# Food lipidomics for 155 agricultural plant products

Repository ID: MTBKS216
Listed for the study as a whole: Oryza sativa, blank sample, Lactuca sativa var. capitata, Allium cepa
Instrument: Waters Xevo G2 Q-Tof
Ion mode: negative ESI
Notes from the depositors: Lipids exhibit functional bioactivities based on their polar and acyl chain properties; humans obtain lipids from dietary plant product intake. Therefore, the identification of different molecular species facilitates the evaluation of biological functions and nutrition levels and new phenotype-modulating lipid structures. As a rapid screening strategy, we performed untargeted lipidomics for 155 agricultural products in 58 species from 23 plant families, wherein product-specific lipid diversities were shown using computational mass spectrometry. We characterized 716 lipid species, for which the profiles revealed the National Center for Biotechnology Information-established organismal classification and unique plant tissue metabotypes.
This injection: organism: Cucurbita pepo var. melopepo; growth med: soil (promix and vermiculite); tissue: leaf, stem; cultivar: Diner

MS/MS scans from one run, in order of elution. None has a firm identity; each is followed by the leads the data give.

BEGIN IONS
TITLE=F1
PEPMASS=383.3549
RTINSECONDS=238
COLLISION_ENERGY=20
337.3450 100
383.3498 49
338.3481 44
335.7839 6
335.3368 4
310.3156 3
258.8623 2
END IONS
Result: A weak lead: FA 24:0;O, C24H48O3, [M-H]-. This scan alone may not settle the call.
Assigned peaks: 337.3450 C23H45O- (loss of CH2O2); 383.3498 C24H47O3- precursor

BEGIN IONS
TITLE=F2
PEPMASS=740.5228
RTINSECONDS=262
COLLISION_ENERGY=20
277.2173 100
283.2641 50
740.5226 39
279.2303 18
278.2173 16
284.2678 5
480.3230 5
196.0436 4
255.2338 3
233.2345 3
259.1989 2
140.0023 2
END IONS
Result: A weak lead: PE 36:3, C41H76NO8P, [M-H]-.
Assigned peaks: 277.2173 C18H29O2-; 283.2641 C18H35O2-; 480.3230 C27H47NO4P-; 740.5226 C41H75NO8P- precursor

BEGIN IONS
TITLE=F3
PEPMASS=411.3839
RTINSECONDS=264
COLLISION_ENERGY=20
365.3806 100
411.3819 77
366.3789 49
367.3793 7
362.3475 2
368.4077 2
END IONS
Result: Ion formula C26H51O3-; adduct and structure open. Class: Fatty Acyls. This scan alone may not settle the call.
Assigned peaks: 365.3806 C25H49O- (loss of CH2O2); 411.3819 C26H51O3- precursor

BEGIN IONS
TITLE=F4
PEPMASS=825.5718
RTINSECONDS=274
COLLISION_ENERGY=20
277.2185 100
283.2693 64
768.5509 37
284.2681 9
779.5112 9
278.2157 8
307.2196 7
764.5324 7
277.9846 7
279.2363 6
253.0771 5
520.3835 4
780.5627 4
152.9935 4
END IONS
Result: Ion formula probably C46H82O10P-.

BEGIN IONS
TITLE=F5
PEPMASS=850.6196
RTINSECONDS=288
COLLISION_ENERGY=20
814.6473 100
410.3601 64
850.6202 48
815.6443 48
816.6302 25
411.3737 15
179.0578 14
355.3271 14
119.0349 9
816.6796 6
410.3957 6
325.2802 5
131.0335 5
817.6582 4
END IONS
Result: Ion formula probably C46H89ClNO10-. This spectrum alone may not be enough to confirm it.

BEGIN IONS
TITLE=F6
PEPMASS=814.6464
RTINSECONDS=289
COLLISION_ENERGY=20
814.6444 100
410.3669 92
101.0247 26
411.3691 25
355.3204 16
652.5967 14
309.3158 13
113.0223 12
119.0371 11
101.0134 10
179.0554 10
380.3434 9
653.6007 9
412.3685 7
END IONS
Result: Ion formula C46H88NO10-; adduct and structure open.

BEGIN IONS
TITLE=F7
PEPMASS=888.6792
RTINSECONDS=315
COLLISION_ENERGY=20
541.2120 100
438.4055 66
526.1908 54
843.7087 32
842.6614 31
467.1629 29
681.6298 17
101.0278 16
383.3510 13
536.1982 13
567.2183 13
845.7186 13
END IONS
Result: Ion formula probably C49H94NO12-. This scan alone may not settle the call. Some main peaks are unassigned, so the spectrum may be mixed.

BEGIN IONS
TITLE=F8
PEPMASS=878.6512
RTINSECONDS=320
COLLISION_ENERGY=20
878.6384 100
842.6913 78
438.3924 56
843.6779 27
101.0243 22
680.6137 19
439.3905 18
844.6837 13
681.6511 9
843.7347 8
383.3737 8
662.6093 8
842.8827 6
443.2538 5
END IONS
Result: Ion formula C48H93ClNO10-; adduct and structure open. Class: Sphingolipids. This scan alone may not settle the call.
Assigned peaks: 101.0243 C4H5O3-; 438.3924 C27H52NO3-; 662.6093 C42H80NO4-; 680.6137 C43H83ClNO2-; 681.6511 C47H85O2-; 878.6384 C48H93ClNO10- precursor
